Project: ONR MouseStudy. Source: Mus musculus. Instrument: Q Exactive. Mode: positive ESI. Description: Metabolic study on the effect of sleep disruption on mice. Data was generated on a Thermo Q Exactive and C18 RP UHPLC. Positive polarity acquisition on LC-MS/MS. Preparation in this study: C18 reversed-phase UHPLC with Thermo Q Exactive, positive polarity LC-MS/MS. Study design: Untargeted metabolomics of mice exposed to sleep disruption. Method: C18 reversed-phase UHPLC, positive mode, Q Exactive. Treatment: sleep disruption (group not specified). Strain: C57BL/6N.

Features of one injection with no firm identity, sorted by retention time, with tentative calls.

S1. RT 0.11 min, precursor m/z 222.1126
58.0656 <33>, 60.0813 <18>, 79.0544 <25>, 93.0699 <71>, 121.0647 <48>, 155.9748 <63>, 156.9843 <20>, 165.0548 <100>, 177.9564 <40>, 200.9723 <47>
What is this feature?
Likely formula C12H15NO3 ([M+H]+, ion C12H16NO3+). Estimated probability 0.76.
Peak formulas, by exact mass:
- 165.0548 = C9H9O3+ (C3H7N lost)
- 121.0647 = C8H9O+ (C4H7NO2 lost)
- 93.0699 = C7H9+ (C5H7NO3 lost)
- 79.0544 = C6H7+ (C6H9NO3 lost)
- 60.0813 = C3H10N+ (C9H6O3 lost)
- 58.0656 = C3H8N+ (C9H8O3 lost)

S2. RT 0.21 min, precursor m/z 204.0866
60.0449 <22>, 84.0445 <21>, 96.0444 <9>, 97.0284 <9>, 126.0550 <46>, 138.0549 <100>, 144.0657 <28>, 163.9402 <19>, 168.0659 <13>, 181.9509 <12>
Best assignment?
Tentatively N-acetylglucosamine, CC(=O)NC1C(O)OC(CO)C(O)C1O or a related isomer (C8H15NO6, [M+H-H2O]+). Estimated probability 0.52.
Peak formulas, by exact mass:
- 168.0659 = C8H10NO3+ (2 H2O lost)
- 144.0657 = C6H10NO3+ (C2H4O2 lost)
- 138.0549 = C7H8NO2+ (CH6O3 lost)
- 126.0550 = C6H8NO2+ (C2H6O3 lost)
- 97.0284 = C5H5O2+ (C3H9NO3 lost)
- 96.0444 = C5H6NO+ (C3H8O4 lost)
- 84.0445 = C4H6NO+ (C4H8O4 lost)
- 60.0449 = C2H6NO+ (C6H8O4 lost)
Candidates, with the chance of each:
- N-acetylglucosamine, CC(=O)NC1C(O)OC(CO)C(O)C1O as [M+H-H2O]+ (20%)
- N-Acetyl-glucopyranosylamine, CC(=O)NC1OC(CO)C(O)C(O)C1O as [M+H-H2O]+ (8%)
- CC1=NC2C(O1)OC(CO)C(O)C2O as [M+H]+ (6%)
- N-Acetyl-D-Mannosamine, CC(=O)NC(C=O)C(O)C(O)C(O)CO as [M+H-H2O]+ (4%)
- not listed (62%)

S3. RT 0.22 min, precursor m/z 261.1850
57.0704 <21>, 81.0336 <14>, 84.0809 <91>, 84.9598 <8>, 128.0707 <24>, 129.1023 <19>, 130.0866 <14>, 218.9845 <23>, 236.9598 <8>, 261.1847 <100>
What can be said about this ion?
Small ions: 84.0809 C5H10N+, 57.0704 C4H9+. No confident formula. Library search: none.

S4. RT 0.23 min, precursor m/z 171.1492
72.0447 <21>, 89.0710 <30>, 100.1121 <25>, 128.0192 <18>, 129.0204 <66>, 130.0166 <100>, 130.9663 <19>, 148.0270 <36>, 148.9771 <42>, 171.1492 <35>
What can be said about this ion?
Best ion formula, uncertain: C9H19N2O+. This scan alone may not settle the call. Some main peaks are unassigned, so the spectrum may be mixed.

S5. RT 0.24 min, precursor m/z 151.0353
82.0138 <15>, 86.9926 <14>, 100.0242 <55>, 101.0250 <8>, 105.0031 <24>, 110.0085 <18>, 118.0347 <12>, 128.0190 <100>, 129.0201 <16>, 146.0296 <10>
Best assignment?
Likely magnesium adduct ion: MgC5H7N2O2+. Estimated probability 0.79.

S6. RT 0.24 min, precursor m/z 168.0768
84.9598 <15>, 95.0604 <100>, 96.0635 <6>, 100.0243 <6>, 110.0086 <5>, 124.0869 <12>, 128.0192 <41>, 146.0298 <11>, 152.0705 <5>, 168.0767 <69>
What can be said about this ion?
Likely Spinacine, O=C(O)C1Cc2[nH]cnc2CN1 (C7H9N3O2, [M+H]+). Estimated probability 0.83.
Peak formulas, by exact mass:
- 168.0767 = precursor
- 124.0869 = C6H10N3+ (CO2 lost)
- 95.0604 = C5H7N2+ (C2H3NO2 lost)
Candidates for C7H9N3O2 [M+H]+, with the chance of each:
- Spinacine, O=C(O)C1Cc2[nH]cnc2CN1 (83%)
- not listed (17%)

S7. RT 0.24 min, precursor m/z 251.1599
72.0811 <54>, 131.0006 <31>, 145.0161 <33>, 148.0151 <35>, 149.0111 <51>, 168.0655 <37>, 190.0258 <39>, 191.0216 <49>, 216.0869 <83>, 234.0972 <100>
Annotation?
Likely formula C10H22N2O5 ([M+H]+, ion C10H23N2O5+). Some main peaks are unassigned, so the spectrum may be mixed.

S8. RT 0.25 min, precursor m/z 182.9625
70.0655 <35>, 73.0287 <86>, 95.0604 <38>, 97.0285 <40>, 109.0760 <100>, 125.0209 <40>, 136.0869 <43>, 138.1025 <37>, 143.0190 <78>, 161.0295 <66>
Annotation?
No confident formula. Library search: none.

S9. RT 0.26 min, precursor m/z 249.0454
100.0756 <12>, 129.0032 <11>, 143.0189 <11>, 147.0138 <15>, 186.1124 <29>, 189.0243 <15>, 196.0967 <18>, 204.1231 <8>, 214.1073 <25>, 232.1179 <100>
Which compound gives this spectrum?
Losses from the precursor: C2H4O2 to 189.0243. No confident formula. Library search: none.

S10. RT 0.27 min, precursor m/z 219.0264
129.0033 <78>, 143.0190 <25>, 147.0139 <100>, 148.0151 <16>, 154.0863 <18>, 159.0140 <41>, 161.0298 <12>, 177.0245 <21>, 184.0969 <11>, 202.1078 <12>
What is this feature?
Best ion formula, uncertain: C6H12KO6+. This scan alone may not settle the call. Some main peaks are unassigned, so the spectrum may be mixed.

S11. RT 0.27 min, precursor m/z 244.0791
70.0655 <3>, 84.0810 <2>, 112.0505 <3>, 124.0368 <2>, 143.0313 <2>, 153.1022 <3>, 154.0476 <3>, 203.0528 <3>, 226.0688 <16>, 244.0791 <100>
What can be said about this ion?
Tentatively N-acetylglucosamine, CC(=O)NC1C(O)OC(CO)C(O)C1O or a related isomer (C8H15NO6, [M+Na]+). Class: Organooxygen compounds. Estimated probability 0.53.
Peak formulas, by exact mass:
- 244.0791 = precursor
- 226.0688 = C8H13NNaO5+ (H2O lost)
- 203.0528 = C6H12NaO6+ (C2H3N lost)
- 154.0476 = C5H9NNaO3+ (C3H6O3 lost)
- 143.0313 = C4H8NaO4+ (C4H7NO2 lost)
- 124.0368 = C4H7NNaO2+ (C4H8O4 lost)
- 84.0810 = C5H10N+ (C3H5NaO6 lost)
- 70.0655 = C4H8N+ (C4H7NaO6 lost)
Candidates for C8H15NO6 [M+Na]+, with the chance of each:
- N-acetylglucosamine, CC(=O)NC1C(O)OC(CO)C(O)C1O (35%)
- N-Acetyl-D-Mannosamine, CC(=O)NC(C=O)C(O)C(O)C(O)CO (12%)
- not listed (53%)

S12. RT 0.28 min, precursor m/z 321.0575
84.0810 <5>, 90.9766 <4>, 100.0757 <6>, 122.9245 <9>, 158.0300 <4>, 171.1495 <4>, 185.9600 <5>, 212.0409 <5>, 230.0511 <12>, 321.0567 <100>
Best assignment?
Small ions: 84.0810 C5H10N+. No confident formula. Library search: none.

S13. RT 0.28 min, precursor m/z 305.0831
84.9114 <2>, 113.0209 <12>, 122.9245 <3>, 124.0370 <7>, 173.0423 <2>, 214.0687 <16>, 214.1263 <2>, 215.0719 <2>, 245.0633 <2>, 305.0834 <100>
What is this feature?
Best ion formula, uncertain: C10H18NaO9+. This scan alone may not settle the call. Estimated probability 0.72.
Peak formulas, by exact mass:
- 305.0834 = precursor
- 245.0633 = C8H14NaO7+ (C2H4O2 lost)
- 173.0423 = C5H10NaO5+ (C5H8O4 lost)
- 113.0209 = C3H6NaO3+ (C7H12O6 lost)

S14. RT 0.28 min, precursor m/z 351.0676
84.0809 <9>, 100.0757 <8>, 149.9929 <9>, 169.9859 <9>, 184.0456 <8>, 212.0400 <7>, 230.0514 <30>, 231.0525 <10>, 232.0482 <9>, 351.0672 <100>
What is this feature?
Small ions: 84.0809 C5H10N+. No confident formula. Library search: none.

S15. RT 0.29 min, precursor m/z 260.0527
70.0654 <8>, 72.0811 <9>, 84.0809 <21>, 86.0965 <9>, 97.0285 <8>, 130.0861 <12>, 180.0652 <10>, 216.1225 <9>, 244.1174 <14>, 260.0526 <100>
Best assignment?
Small ions: 72.0811 C4H10N+, 70.0654 C4H8N+. No confident formula. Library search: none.
